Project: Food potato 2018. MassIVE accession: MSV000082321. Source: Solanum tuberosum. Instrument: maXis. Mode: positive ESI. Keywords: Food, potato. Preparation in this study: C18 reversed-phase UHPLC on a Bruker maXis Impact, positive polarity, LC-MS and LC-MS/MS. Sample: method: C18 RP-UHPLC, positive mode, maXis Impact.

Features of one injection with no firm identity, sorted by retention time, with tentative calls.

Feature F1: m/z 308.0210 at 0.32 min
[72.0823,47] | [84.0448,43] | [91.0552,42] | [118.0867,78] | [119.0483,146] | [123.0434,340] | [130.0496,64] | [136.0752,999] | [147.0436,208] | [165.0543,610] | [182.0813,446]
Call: Fragments with one fitting formula: 130.0496 C5H8NO3+. Formula: undetermined. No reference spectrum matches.

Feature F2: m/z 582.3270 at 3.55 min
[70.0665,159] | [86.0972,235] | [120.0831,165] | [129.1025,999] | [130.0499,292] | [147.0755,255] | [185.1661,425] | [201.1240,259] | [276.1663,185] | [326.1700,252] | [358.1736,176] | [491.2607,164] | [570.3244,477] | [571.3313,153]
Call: Precursor loses C3H9NO2 to 491.2607. Fragments with one fitting formula: 86.0972 C5H12N+, 70.0665 C4H8N+. Formula: undetermined. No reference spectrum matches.

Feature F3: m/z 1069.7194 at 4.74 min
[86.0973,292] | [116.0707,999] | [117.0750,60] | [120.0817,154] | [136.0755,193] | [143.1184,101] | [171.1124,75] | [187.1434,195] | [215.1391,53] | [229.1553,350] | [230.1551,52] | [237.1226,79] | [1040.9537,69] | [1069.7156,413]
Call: Fragments with one fitting formula: 116.0707 C5H10NO2+, 86.0973 C5H12N+. Formula: undetermined. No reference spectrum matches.

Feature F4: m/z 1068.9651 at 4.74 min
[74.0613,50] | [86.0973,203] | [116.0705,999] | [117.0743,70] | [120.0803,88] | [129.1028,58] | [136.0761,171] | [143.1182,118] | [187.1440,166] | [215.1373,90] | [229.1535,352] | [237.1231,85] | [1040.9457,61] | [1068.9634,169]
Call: Fragments with one fitting formula: 116.0705 C5H10NO2+, 86.0973 C5H12N+. Formula: undetermined. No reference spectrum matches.

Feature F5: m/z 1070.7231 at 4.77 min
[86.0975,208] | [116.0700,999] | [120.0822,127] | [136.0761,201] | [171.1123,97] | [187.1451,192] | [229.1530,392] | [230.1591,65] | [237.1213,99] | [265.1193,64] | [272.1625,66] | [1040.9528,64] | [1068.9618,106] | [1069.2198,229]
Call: Fragments with one fitting formula: 116.0700 C5H10NO2+, 86.0975 C5H12N+. Formula: undetermined. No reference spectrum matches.

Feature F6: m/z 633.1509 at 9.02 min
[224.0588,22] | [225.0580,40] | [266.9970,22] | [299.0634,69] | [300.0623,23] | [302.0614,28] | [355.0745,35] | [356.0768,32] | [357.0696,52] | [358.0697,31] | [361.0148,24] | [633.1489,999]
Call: Likely siloxane background ion. This scan alone may not settle the call.

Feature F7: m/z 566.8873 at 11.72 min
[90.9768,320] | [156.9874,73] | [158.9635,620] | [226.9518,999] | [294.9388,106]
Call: Likely inorganic or metal-containing ion.
